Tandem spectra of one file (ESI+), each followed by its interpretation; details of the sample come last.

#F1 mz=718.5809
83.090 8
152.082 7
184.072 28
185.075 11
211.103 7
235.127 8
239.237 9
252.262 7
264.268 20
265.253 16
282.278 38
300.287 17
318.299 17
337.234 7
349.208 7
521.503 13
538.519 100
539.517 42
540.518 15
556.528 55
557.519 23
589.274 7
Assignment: Ion C40H80NO9+, likely [M+H]+ of C40H79NO9; structure open. It comes off at 10.5 min.
Peaks:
- 239.237: C16H31O+
- 264.268: C18H34N+
- 265.253: C18H33O+
- 282.278: C18H36NO+
- 300.287: C18H38NO2+
- 318.299: C18H40NO3+
- 337.234: C20H33O4+
- 521.503: C38H65+ (loss of C2H15NO9)
- 538.519: C34H68NO3+ (loss of C6H12O6)
- 539.517: C38H67O+ (loss of C2H13NO8)
- 556.528: C34H70NO4+ (loss of C6H10O5)

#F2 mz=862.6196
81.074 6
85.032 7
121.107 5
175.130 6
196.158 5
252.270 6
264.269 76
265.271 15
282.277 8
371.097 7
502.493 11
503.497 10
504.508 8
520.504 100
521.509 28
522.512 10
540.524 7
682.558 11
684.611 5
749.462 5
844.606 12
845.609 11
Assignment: Tentatively the lipid Hex2Cer 34:1;O2 (C46H87NO13, [M+H]+). It comes off at 10.5 min.
Peaks:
- 252.270: C17H34N+
- 264.269: C18H34N+
- 282.277: C18H36NO+
- 371.097: C16H19O10+
- 520.504: C34H66NO2+
- 682.558: C40H76NO7+ (loss of C6H12O6)
- 684.611: C41H82NO6+ (loss of C5H6O7)
- 844.606: C46H86NO12+ (loss of H2O)

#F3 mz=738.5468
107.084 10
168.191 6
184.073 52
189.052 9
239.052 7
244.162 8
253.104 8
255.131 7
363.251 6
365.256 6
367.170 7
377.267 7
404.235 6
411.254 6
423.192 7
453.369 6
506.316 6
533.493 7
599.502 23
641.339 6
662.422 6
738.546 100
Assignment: Tentatively the lipid PC O-34:5 (C42H76NO7P, [M+H]+). This scan alone may not settle the call. It comes off at 10.7 min.
Peaks:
- 107.084: C8H11+
- 184.073: C5H15NO4P+
- 189.052: C4H14O6P+
- 363.251: C22H35O4+
- 377.267: C23H37O4+
- 533.493: C35H65O3+
- 599.502: C39H67O4+ (loss of C3H10NO3P)
- 738.546: C42H77NO7P+ (precursor)

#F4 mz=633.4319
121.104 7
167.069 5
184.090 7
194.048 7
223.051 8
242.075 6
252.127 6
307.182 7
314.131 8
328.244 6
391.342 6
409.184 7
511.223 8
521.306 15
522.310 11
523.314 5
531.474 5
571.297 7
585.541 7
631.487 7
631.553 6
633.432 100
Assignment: Ion formula probably C35H62NaO8+. It comes off at 10.8 min.

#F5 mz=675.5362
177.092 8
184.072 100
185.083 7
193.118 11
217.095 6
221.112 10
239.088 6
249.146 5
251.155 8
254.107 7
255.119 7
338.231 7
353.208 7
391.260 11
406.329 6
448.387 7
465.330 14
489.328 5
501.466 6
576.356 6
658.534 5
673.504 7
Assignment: Tentatively the lipid SM 32:1;O2 (C37H75N2O6P, [M+H]+). It comes off at 10.9 min.
Peaks:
- 184.072: C5H15NO4P+
- 249.146: C15H21O3+
- 391.260: C20H40O5P+
- 465.330: C24H50O6P+
- 501.466: C34H61O2+ (loss of C3H15N2O4P)

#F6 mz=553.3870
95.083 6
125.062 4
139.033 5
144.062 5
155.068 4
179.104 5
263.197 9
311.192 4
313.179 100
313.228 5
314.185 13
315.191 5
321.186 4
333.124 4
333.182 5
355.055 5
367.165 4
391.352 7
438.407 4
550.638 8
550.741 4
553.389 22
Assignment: Ion formula probably C30H58NaO5S+. This scan alone may not settle the call. It comes off at 10.9 min.
Chance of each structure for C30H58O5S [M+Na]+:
- 24% Didodecyl 3,3'-sulphinylbispropionate, CCCCCCCCCCCCOC(=O)CC[S+]([O-])CCC(=O)OCCCCCCCCCCCC
- 76% other
Peaks:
- 155.068: C6H12NaO3+
- 179.104: C9H16NaO2+
- 263.197: C15H28NaO2+
- 313.179: C15H30NaO3S+
- 321.186: C17H30NaO2S+
- 391.352: C24H48NaO2+ (loss of C6H10O3S)
- 553.389: C30H58NaO5S+ (precursor)

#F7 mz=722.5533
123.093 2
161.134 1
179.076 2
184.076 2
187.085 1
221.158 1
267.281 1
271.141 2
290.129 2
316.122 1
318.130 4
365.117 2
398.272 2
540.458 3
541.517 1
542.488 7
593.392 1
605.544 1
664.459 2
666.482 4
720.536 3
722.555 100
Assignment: Composition C40H77NNaO8+; not identified further. This ion alone may not settle the call. It comes off at 10.9 min.

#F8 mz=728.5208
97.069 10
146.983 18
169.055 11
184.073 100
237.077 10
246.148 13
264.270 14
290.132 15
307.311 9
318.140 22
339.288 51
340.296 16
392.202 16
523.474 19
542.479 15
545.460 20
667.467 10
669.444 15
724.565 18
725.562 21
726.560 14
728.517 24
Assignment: Likely the lipid PC 32:3 (C40H74NO8P, [M+H]+). It comes off at 11.0 min.
Peaks:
- 146.983: C4H4O4P+
- 184.073: C5H15NO4P+
- 237.077: C12H13O5+
- 246.148: C15H20NO2+
- 339.288: C21H39O3+
- 667.467: C38H68O7P+ (loss of C2H7NO)
- 669.444: C37H66O8P+ (loss of C3H9N)
- 728.517: C40H75NO8P+ (precursor)

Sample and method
Species: Homo sapiens
Mass spectrometer: maXis
Run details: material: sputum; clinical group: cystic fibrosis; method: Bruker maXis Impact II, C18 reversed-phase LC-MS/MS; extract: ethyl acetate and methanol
Study: Longitudinal CF Sputum Samples
